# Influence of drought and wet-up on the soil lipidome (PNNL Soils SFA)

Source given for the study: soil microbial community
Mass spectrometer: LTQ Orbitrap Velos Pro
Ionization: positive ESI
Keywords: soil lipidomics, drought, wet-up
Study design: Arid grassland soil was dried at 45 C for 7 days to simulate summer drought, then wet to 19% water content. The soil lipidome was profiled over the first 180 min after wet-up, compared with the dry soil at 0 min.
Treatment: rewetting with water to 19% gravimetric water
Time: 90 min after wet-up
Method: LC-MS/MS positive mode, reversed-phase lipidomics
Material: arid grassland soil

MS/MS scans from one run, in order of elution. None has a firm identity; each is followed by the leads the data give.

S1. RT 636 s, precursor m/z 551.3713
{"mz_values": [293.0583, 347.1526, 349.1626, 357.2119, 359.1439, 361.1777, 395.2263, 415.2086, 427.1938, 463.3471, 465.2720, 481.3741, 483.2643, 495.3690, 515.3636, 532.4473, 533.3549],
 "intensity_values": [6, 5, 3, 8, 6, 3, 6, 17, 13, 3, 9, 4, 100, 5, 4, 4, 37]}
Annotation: Ion formula probably C35H51O5+. This scan alone may not settle the call. Some main peaks are unassigned, so the spectrum may be mixed.

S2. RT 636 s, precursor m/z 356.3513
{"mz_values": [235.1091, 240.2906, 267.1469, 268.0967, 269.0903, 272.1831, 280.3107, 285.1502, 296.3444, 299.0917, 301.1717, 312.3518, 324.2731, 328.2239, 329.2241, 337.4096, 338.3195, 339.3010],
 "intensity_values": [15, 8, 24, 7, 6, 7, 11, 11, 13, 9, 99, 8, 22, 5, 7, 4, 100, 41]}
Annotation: Ion formula probably C22H46NO2+.

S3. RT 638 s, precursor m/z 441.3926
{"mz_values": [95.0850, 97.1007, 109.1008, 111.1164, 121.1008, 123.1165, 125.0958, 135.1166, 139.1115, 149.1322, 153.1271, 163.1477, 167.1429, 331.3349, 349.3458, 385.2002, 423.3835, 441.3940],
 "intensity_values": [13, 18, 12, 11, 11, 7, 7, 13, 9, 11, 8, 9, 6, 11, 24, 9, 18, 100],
 "ann": ["C7H11+", "C7H13+", "C8H13+", "C8H15+", "C9H13+", "C9H15+", "C8H13O+", "C10H15+", "C9H15O+", "C11H17+", "C10H17O+", "C12H19+", "C11H19O+", "C24H43+ loss of C3H10O4", "C24H45O+ loss of C3H8O3", "", "C27H51O3+ loss of H2O", "C27H53O4+ (precursor)"]}
Annotation: Tentatively the lipid MG 24:1 (C27H52O4, [M+H]+). (p = 0.67)

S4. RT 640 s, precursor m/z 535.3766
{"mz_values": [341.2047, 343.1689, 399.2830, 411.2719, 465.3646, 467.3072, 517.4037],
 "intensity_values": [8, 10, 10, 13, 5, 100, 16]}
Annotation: Ion formula probably C35H51O4+. This scan alone may not settle the call. Some main peaks are unassigned, so the spectrum may be mixed.

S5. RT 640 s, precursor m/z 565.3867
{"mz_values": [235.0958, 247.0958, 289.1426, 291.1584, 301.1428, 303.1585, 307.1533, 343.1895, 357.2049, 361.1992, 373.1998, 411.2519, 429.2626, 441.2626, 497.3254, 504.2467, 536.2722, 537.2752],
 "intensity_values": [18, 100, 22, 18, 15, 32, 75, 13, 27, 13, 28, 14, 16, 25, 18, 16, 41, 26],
 "ann": ["C13H15O4+", "C14H15O4+", "C17H21O4+", "C17H23O4+", "C18H21O4+", "C18H23O4+", "C17H23O5+", "C21H27O4+", "C22H29O4+", "C21H29O5+", "C22H29O5+ loss of C14H24", "C26H35O4+ loss of C10H18O", "C26H37O5+ loss of C10H16", "C27H37O5+ loss of C9H16", "C31H45O5+ loss of C5H8", "", "", ""]}
Annotation: Likely formula C36H52O5 ([M+H]+, ion C36H53O5+). Class: Prenol lipids. (p = 0.73)

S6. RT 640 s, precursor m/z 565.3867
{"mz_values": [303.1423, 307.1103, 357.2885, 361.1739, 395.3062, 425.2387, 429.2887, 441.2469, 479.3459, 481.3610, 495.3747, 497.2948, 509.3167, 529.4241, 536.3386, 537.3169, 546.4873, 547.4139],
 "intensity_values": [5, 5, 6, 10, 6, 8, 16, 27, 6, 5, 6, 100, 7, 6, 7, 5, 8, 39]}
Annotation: The ion is C36H53O5+. This scan alone may not settle the call. Some main peaks are unassigned, so the spectrum may be mixed.

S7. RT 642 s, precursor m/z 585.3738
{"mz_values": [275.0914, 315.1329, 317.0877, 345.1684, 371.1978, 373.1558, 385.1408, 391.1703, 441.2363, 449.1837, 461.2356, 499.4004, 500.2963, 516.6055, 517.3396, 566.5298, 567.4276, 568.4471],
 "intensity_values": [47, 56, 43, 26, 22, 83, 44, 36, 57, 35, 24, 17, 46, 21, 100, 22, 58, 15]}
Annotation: Ion formula probably C35H53O7+. This scan alone may not settle the call. Some main peaks are unassigned, so the spectrum may be mixed.

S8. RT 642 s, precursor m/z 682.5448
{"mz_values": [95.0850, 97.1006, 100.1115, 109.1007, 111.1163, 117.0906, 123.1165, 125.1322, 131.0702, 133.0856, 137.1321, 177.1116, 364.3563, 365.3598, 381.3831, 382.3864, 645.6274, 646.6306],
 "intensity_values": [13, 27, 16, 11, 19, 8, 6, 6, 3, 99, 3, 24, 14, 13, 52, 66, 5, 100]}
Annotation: Reads as inorganic or metal-containing ion. This scan alone may not settle the call. (p = 0.78)
